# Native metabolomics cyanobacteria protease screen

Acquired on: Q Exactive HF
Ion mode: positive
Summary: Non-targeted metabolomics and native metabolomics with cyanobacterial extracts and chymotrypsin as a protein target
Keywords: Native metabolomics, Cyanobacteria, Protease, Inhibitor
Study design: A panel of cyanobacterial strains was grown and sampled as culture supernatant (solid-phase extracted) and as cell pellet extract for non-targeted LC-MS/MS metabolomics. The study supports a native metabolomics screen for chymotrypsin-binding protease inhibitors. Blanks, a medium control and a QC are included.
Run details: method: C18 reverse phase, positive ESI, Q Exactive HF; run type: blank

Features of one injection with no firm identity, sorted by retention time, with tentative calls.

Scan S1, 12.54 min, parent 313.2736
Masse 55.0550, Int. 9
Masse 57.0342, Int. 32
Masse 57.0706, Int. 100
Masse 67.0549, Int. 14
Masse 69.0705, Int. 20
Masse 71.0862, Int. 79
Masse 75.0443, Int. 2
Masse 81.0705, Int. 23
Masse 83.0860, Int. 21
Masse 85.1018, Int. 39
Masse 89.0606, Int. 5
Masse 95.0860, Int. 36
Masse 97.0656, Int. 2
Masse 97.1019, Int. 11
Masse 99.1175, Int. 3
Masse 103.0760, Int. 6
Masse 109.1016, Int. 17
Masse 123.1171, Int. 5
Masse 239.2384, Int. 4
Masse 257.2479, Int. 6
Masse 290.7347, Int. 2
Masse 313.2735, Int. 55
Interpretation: Likely the lipid MG 16:0 (C19H38O4, [M+H-H2O]+).
Annotated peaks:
m/z 313.2735 C19H37O3+ precursor
m/z 257.2479 C16H33O2+ (loss of C3H4O)
m/z 239.2384 C16H31O+ (loss of C3H6O2)
m/z 123.1171 C9H15+ (loss of C10H22O3)
m/z 109.1016 C8H13+
m/z 103.0760 C5H11O2+
m/z 97.1019 C7H13+
m/z 95.0860 C7H11+
m/z 85.1018 C6H13+
m/z 83.0860 C6H11+
m/z 81.0705 C6H9+
m/z 71.0862 C5H11+
m/z 69.0705 C5H9+
m/z 67.0549 C5H7+
m/z 57.0706 C4H9+
m/z 57.0342 C3H5O+
m/z 55.0550 C4H7+

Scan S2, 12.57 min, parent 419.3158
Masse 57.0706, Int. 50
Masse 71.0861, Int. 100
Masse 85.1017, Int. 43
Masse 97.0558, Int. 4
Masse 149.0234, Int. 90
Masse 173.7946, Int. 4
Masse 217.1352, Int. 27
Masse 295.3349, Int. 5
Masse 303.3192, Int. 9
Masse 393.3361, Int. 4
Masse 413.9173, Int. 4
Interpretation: Small ions: 149.0234 C8H5O3+, 85.1017 C6H13+, 71.0861 C5H11+. Commonly read as 149.0234 (phthalate), though other structures fit.

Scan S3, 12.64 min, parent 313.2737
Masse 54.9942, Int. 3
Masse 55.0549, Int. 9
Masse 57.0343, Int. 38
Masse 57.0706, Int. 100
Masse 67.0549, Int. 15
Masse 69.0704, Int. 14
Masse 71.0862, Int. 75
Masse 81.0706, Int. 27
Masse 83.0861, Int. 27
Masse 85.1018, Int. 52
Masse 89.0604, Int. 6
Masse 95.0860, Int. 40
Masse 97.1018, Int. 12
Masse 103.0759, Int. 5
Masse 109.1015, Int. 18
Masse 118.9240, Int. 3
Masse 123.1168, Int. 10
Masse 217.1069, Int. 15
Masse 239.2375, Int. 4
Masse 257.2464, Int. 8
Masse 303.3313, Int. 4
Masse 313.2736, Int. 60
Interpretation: Likely the lipid MG 16:0 (C19H38O4, [M+H-H2O]+).
Annotated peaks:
m/z 313.2736 C19H37O3+ precursor
m/z 239.2375 C16H31O+ (loss of C3H6O2)
m/z 123.1168 C9H15+ (loss of C10H22O3)
m/z 109.1015 C8H13+
m/z 103.0759 C5H11O2+
m/z 97.1018 C7H13+
m/z 95.0860 C7H11+
m/z 85.1018 C6H13+
m/z 83.0861 C6H11+
m/z 81.0706 C6H9+
m/z 71.0862 C5H11+
m/z 69.0704 C5H9+
m/z 67.0549 C5H7+
m/z 57.0706 C4H9+
m/z 57.0343 C3H5O+
m/z 55.0549 C4H7+

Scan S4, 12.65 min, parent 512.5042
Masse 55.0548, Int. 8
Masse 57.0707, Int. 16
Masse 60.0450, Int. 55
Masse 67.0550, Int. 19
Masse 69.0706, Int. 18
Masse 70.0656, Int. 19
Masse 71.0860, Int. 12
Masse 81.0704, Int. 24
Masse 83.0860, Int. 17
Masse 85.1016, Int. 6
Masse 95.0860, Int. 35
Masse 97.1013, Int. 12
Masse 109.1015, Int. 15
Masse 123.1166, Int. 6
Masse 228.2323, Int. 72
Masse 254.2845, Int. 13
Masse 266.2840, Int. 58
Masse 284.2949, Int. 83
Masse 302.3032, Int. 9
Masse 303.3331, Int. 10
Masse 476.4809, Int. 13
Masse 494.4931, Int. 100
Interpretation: A weak lead: Cer 32:0;O2, C32H65NO3, [M+H]+.
Annotated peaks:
m/z 284.2949 C18H38NO+
m/z 254.2845 C17H36N+
m/z 228.2323 C14H30NO+
m/z 123.1166 C9H15+
m/z 109.1015 C8H13+
m/z 97.1013 C7H13+
m/z 95.0860 C7H11+
m/z 85.1016 C6H13+
m/z 83.0860 C6H11+
m/z 81.0704 C6H9+
m/z 71.0860 C5H11+
m/z 70.0656 C4H8N+
m/z 69.0706 C5H9+
m/z 67.0550 C5H7+
m/z 60.0450 C2H6NO+
m/z 57.0707 C4H9+
m/z 55.0548 C4H7+

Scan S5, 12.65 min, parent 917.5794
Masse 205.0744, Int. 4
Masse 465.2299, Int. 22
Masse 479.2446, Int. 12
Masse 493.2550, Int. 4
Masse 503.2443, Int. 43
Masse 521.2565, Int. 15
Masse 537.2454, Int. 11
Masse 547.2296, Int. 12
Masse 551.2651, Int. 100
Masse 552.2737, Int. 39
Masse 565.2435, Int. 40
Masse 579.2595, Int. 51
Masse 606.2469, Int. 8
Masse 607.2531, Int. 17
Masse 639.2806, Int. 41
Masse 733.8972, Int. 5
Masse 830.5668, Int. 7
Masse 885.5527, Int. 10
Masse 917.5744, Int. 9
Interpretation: Best ion formula, uncertain: C56H77N4O7+.
Annotated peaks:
m/z 917.5744 C56H77N4O7+ precursor
m/z 885.5527 C55H73N4O6+ (loss of CH4O)
m/z 552.2737 C30H38N3O7+
m/z 551.2651 C30H37N3O7+•
m/z 493.2550 C37H33O+
Possible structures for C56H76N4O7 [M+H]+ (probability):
C=Cc1c(C)c2cc3nc(c4c5nc(cc6[nH]c(cc1[nH]2)c(C)c6CC)C(C)=C5C(=O)OC4(OC)C(=O)OC)C(CCC(=O)OCC=C(C)CCCC(C)CCCC(C)CCCC(C)C)C3C, p=0.27
C=Cc1c2[nH]c(c1C)C=C1N=C(C(=C(O)C(=O)OC)C3=NC(=CC4=NC(=C2)C(C)=C4CC)C(C)=C3C(=O)OC)C(CCC(=O)OCC=C(C)CCCC(C)CCCC(C)CCCC(C)C)C1C, p=0.04
not listed, p=0.69

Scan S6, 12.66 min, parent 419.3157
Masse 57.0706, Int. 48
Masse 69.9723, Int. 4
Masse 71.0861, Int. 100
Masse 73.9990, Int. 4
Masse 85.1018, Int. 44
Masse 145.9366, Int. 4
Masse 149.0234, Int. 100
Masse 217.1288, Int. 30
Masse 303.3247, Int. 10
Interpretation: Small ions: 149.0234 C8H5O3+, 85.1018 C6H13+, 71.0861 C5H11+. Commonly read as 149.0234 (phthalate), though other structures fit.

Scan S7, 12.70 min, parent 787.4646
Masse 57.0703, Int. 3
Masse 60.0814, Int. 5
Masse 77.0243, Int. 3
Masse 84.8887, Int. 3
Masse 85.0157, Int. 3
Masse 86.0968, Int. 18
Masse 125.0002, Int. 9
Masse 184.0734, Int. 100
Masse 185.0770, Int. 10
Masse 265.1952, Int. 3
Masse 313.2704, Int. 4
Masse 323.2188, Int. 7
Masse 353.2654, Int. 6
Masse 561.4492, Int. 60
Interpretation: Small ions: 86.0968 C5H12N+, 60.0814 C3H10N+.

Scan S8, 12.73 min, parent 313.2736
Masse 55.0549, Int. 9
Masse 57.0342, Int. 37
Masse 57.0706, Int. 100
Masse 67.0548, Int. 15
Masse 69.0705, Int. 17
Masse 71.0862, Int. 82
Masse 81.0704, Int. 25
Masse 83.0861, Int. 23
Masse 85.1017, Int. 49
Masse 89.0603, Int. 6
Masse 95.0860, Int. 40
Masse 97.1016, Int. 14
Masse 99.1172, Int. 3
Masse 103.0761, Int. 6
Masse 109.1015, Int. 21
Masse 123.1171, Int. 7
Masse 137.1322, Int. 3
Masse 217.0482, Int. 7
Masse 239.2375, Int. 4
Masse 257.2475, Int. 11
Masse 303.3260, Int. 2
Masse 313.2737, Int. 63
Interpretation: Likely the lipid MG 16:0 (C19H38O4, [M+H-H2O]+).
Annotated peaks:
m/z 313.2737 C19H37O3+ precursor
m/z 257.2475 C16H33O2+ (loss of C3H4O)
m/z 239.2375 C16H31O+ (loss of C3H6O2)
m/z 123.1171 C9H15+ (loss of C10H22O3)
m/z 109.1015 C8H13+
m/z 103.0761 C5H11O2+
m/z 97.1016 C7H13+
m/z 95.0860 C7H11+
m/z 85.1017 C6H13+
m/z 83.0861 C6H11+
m/z 81.0704 C6H9+
m/z 71.0862 C5H11+
m/z 69.0705 C5H9+
m/z 67.0548 C5H7+
m/z 57.0706 C4H9+
m/z 57.0342 C3H5O+
m/z 55.0549 C4H7+

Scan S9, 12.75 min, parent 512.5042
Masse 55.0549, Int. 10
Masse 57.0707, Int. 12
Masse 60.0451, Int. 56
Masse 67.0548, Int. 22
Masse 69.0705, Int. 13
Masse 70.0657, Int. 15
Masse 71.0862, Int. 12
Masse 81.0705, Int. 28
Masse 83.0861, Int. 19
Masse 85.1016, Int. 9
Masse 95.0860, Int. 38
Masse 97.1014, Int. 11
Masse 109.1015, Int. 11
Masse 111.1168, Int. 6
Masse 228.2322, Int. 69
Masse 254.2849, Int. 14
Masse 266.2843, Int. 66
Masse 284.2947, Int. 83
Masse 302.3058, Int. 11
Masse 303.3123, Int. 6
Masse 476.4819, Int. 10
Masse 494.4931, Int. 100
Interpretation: A weak lead: Cer 32:0;O2, C32H65NO3, [M+H]+.
Annotated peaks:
m/z 302.3058 C18H40NO2+
m/z 284.2947 C18H38NO+
m/z 266.2843 C18H36N+
m/z 254.2849 C17H36N+
m/z 228.2322 C14H30NO+
m/z 111.1168 C8H15+
m/z 109.1015 C8H13+
m/z 97.1014 C7H13+
m/z 95.0860 C7H11+
m/z 85.1016 C6H13+
m/z 83.0861 C6H11+
m/z 81.0705 C6H9+
m/z 71.0862 C5H11+
m/z 70.0657 C4H8N+
m/z 69.0705 C5H9+
m/z 67.0548 C5H7+
m/z 60.0451 C2H6NO+
m/z 57.0707 C4H9+
m/z 55.0549 C4H7+

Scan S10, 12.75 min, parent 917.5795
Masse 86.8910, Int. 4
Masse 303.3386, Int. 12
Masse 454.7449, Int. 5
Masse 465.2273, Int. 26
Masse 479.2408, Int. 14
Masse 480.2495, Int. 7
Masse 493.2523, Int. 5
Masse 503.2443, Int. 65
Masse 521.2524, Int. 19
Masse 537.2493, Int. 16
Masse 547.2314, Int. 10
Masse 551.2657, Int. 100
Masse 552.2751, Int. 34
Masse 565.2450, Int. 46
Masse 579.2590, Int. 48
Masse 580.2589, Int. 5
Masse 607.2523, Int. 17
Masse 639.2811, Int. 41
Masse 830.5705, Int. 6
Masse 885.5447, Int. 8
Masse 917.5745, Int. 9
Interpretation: Best ion formula, uncertain: C56H77N4O7+.
Annotated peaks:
m/z 917.5745 C56H77N4O7+ precursor
m/z 565.2450 C33H33N4O5+
m/z 552.2751 C35H38NO5+
m/z 551.2657 C33H35N4O4+
m/z 537.2493 C29H35N3O7+•
m/z 521.2524 C29H35N3O6+•
m/z 480.2495 C27H34N3O5+
Possible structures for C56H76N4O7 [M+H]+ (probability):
C=Cc1c(C)c2cc3nc(c4c5nc(cc6[nH]c(cc1[nH]2)c(C)c6CC)C(C)=C5C(=O)OC4(OC)C(=O)OC)C(CCC(=O)OCC=C(C)CCCC(C)CCCC(C)CCCC(C)C)C3C, p=0.27
C=Cc1c2[nH]c(c1C)C=C1N=C(C(=C(O)C(=O)OC)C3=NC(=CC4=NC(=C2)C(C)=C4CC)C(C)=C3C(=O)OC)C(CCC(=O)OCC=C(C)CCCC(C)CCCC(C)CCCC(C)C)C1C, p=0.04
not listed, p=0.69

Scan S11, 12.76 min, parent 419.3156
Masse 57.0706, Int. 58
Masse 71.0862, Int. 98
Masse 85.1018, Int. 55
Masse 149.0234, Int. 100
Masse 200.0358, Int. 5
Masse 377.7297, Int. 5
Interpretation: Small ions: 149.0234 C8H5O3+, 85.1018 C6H13+, 71.0862 C5H11+. Commonly read as 149.0234 (phthalate), though other structures fit.

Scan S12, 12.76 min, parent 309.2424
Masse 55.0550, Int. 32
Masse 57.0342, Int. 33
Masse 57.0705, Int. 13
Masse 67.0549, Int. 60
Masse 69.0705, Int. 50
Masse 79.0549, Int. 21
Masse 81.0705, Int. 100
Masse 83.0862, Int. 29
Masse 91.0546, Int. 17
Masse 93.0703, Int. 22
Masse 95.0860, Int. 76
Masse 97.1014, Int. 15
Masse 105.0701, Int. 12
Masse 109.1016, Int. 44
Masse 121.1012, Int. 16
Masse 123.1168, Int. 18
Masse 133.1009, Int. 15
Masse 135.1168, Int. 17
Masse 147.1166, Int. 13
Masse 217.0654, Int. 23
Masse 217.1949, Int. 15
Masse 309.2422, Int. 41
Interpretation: A weak lead: MG 16:2, C19H34O4, [M+H-H2O]+.
Annotated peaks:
m/z 309.2422 C19H33O3+ precursor
m/z 217.1949 C16H25+ (loss of C3H8O3)
m/z 147.1166 C11H15+ (loss of C8H18O3)
m/z 135.1168 C10H15+ (loss of C9H18O3)
m/z 133.1009 C10H13+ (loss of C9H20O3)
m/z 123.1168 C9H15+ (loss of C10H18O3)
m/z 121.1012 C9H13+ (loss of C10H20O3)
m/z 109.1016 C8H13+
m/z 105.0701 C8H9+
m/z 97.1014 C7H13+
m/z 95.0860 C7H11+
m/z 93.0703 C7H9+
m/z 91.0546 C7H7+
m/z 83.0862 C6H11+
m/z 81.0705 C6H9+
m/z 79.0549 C6H7+
m/z 69.0705 C5H9+
m/z 67.0549 C5H7+
m/z 57.0705 C4H9+
m/z 57.0342 C3H5O+
m/z 55.0550 C4H7+

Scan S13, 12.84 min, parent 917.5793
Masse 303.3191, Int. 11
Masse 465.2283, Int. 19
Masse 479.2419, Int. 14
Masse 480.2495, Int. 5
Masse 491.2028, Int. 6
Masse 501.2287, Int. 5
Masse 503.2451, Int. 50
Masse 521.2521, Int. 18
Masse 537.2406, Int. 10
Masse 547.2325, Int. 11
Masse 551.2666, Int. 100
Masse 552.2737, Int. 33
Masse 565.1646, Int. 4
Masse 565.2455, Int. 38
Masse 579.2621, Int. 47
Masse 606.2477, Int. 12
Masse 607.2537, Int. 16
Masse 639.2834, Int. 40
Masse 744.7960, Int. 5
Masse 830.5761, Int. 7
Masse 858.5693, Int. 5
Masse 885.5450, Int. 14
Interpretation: Best ion formula, uncertain: C56H77N4O7+.
Annotated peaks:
m/z 830.5761 C55H76NO5+ (loss of CHN3O2)
m/z 639.2834 C36H39N4O7+
m/z 606.2477 C35H34N4O6+•
m/z 579.2621 C34H35N4O5+
m/z 565.2455 C33H33N4O5+
m/z 552.2737 C30H38N3O7+
m/z 551.2666 C33H35N4O4+
m/z 547.2325 C30H33N3O7+•
m/z 537.2406 C33H33N2O5+
m/z 491.2028 C36H27O2+
m/z 480.2495 C27H34N3O5+
m/z 479.2419 C27H33N3O5+•
m/z 465.2283 C28H33O6+
Possible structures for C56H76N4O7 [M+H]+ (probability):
C=Cc1c(C)c2cc3nc(c4c5nc(cc6[nH]c(cc1[nH]2)c(C)c6CC)C(C)=C5C(=O)OC4(OC)C(=O)OC)C(CCC(=O)OCC=C(C)CCCC(C)CCCC(C)CCCC(C)C)C3C, p=0.27
C=Cc1c2[nH]c(c1C)C=C1N=C(C(=C(O)C(=O)OC)C3=NC(=CC4=NC(=C2)C(C)=C4CC)C(C)=C3C(=O)OC)C(CCC(=O)OCC=C(C)CCCC(C)CCCC(C)CCCC(C)C)C1C, p=0.04
not listed, p=0.69

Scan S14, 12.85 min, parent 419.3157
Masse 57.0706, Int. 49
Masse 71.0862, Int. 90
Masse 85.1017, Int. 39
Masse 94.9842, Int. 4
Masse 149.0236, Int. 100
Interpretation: Small ions: 85.1017 C6H13+, 71.0862 C5H11+.

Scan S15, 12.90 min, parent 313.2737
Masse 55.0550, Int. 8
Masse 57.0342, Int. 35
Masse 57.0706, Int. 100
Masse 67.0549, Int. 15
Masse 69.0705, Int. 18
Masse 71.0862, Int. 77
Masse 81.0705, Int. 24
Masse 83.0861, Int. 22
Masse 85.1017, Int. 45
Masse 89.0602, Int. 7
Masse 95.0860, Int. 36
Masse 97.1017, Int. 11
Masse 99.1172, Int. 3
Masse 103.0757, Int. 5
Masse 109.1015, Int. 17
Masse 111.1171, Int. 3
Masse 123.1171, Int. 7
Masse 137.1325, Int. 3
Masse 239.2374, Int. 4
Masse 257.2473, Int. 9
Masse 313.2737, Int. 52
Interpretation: Likely the lipid MG 16:0 (C19H38O4, [M+H-H2O]+).
Annotated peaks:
m/z 313.2737 C19H37O3+ precursor
m/z 123.1171 C9H15+ (loss of C10H22O3)
m/z 109.1015 C8H13+
m/z 103.0757 C5H11O2+
m/z 97.1017 C7H13+
m/z 95.0860 C7H11+
m/z 85.1017 C6H13+
m/z 83.0861 C6H11+
m/z 81.0705 C6H9+
m/z 71.0862 C5H11+
m/z 69.0705 C5H9+
m/z 67.0549 C5H7+
m/z 57.0706 C4H9+
m/z 57.0342 C3H5O+
m/z 55.0550 C4H7+

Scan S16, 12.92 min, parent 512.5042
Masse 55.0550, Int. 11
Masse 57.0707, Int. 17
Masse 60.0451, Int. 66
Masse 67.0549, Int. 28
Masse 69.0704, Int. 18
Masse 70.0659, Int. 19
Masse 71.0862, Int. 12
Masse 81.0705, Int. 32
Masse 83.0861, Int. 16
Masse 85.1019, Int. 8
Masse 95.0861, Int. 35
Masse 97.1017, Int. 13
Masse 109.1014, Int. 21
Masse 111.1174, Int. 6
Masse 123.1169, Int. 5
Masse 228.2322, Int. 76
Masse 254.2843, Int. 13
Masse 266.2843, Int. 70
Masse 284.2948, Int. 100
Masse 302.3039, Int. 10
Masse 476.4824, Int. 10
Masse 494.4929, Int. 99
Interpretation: A weak lead: Cer 32:0;O2, C32H65NO3, [M+H]+.
Annotated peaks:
m/z 284.2948 C18H38NO+
m/z 266.2843 C18H36N+
m/z 254.2843 C17H36N+
m/z 228.2322 C14H30NO+
m/z 123.1169 C9H15+
m/z 111.1174 C8H15+
m/z 109.1014 C8H13+
m/z 97.1017 C7H13+
m/z 95.0861 C7H11+
m/z 85.1019 C6H13+
m/z 83.0861 C6H11+
m/z 81.0705 C6H9+
m/z 71.0862 C5H11+
m/z 70.0659 C4H8N+
m/z 69.0704 C5H9+
m/z 67.0549 C5H7+
m/z 60.0451 C2H6NO+
m/z 57.0707 C4H9+
m/z 55.0550 C4H7+

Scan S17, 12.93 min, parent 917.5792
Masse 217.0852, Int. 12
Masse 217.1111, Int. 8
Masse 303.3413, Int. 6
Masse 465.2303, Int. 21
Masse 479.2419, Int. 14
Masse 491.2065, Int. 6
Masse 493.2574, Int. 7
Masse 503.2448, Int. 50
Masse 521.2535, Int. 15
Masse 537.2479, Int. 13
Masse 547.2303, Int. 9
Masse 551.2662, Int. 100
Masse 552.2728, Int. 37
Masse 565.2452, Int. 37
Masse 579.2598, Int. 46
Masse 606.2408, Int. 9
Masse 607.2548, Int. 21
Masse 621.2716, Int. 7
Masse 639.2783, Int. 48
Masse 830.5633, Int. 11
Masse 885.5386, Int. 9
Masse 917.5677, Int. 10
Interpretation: Best ion formula, uncertain: C56H77N4O7+.
Annotated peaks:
m/z 830.5633 C54H74N2O5+•
m/z 621.2716 C36H37N4O6+
m/z 565.2452 C33H33N4O5+
m/z 552.2728 C30H38N3O7+
m/z 551.2662 C33H35N4O4+
m/z 537.2479 C29H35N3O7+•
m/z 479.2419 C27H33N3O5+•
m/z 465.2303 C29H29N4O2+
m/z 217.0852 C11H11N3O2+•
Possible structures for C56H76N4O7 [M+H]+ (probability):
C=Cc1c(C)c2cc3nc(c4c5nc(cc6[nH]c(cc1[nH]2)c(C)c6CC)C(C)=C5C(=O)OC4(OC)C(=O)OC)C(CCC(=O)OCC=C(C)CCCC(C)CCCC(C)CCCC(C)C)C3C, p=0.27
C=Cc1c2[nH]c(c1C)C=C1N=C(C(=C(O)C(=O)OC)C3=NC(=CC4=NC(=C2)C(C)=C4CC)C(C)=C3C(=O)OC)C(CCC(=O)OCC=C(C)CCCC(C)CCCC(C)CCCC(C)C)C1C, p=0.04
not listed, p=0.69

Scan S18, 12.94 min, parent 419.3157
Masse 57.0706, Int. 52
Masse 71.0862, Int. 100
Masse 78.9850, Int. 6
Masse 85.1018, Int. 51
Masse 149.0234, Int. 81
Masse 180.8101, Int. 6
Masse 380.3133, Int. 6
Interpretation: Small ions: 149.0234 C8H5O3+, 85.1018 C6H13+, 71.0862 C5H11+. Commonly read as 149.0234 (phthalate), though other structures fit.

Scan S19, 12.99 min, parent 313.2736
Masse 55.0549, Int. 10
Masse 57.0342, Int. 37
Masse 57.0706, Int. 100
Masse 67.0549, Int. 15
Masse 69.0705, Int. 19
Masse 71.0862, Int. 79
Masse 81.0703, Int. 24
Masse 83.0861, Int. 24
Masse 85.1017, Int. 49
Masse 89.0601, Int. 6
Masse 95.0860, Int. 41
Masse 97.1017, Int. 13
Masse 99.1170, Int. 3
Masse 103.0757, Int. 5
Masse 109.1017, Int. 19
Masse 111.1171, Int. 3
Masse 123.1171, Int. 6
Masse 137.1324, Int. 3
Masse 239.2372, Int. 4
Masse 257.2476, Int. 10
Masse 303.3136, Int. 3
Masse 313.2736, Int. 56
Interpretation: Likely the lipid MG 16:0 (C19H38O4, [M+H-H2O]+).
Annotated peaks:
m/z 313.2736 C19H37O3+ precursor
m/z 257.2476 C16H33O2+ (loss of C3H4O)
m/z 239.2372 C16H31O+ (loss of C3H6O2)
m/z 123.1171 C9H15+ (loss of C10H22O3)
m/z 109.1017 C8H13+
m/z 103.0757 C5H11O2+
m/z 97.1017 C7H13+
m/z 95.0860 C7H11+
m/z 85.1017 C6H13+
m/z 83.0861 C6H11+
m/z 81.0703 C6H9+
m/z 71.0862 C5H11+
m/z 69.0705 C5H9+
m/z 67.0549 C5H7+
m/z 57.0706 C4H9+
m/z 57.0342 C3H5O+
m/z 55.0549 C4H7+

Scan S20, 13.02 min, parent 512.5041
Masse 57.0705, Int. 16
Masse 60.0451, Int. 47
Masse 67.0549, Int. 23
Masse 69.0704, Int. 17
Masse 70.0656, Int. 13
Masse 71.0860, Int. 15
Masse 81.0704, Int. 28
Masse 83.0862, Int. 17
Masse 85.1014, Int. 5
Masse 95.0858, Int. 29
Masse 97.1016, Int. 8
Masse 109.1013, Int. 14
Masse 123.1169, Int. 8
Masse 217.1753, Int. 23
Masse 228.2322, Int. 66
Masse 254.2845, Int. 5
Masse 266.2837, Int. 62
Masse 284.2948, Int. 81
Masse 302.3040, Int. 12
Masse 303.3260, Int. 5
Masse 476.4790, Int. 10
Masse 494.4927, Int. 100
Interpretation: A weak lead: Cer 32:0;O2, C32H65NO3, [M+H]+.
Annotated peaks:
m/z 284.2948 C18H38NO+
m/z 254.2845 C17H36N+
m/z 228.2322 C14H30NO+
m/z 123.1169 C9H15+
m/z 109.1013 C8H13+
m/z 97.1016 C7H13+
m/z 95.0858 C7H11+
m/z 85.1014 C6H13+
m/z 83.0862 C6H11+
m/z 81.0704 C6H9+
m/z 71.0860 C5H11+
m/z 70.0656 C4H8N+
m/z 69.0704 C5H9+
m/z 67.0549 C5H7+
m/z 60.0451 C2H6NO+
m/z 57.0705 C4H9+

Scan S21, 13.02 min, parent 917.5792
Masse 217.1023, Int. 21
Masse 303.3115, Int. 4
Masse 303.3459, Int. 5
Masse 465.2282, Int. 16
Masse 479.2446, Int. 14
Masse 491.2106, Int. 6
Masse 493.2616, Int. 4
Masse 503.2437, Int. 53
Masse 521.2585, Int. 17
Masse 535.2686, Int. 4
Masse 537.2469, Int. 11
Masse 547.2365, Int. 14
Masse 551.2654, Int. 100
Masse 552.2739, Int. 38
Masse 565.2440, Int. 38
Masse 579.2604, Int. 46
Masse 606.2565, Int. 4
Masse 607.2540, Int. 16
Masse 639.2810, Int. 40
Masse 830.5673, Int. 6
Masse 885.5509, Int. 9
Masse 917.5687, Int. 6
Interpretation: Best ion formula, uncertain: C56H77N4O7+.
Annotated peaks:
m/z 579.2604 C34H35N4O5+
m/z 552.2739 C33H36N4O4+•
m/z 551.2654 C33H35N4O4+
m/z 547.2365 C33H31N4O4+
m/z 521.2585 C34H35NO4+•
m/z 503.2437 C31H35O6+
m/z 493.2616 C31H33N4O2+
m/z 465.2282 C28H33O6+
m/z 217.1023 C17H13+
Possible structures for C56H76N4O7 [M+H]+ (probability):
C=Cc1c(C)c2cc3nc(c4c5nc(cc6[nH]c(cc1[nH]2)c(C)c6CC)C(C)=C5C(=O)OC4(OC)C(=O)OC)C(CCC(=O)OCC=C(C)CCCC(C)CCCC(C)CCCC(C)C)C3C, p=0.27
C=Cc1c2[nH]c(c1C)C=C1N=C(C(=C(O)C(=O)OC)C3=NC(=CC4=NC(=C2)C(C)=C4CC)C(C)=C3C(=O)OC)C(CCC(=O)OCC=C(C)CCCC(C)CCCC(C)CCCC(C)C)C1C, p=0.04
not listed, p=0.69

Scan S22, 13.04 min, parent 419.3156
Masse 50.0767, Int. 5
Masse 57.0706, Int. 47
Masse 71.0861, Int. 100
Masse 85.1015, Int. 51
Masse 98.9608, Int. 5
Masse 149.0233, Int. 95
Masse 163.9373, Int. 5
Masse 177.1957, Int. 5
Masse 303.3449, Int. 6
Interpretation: Small ions: 85.1015 C6H13+, 71.0861 C5H11+.
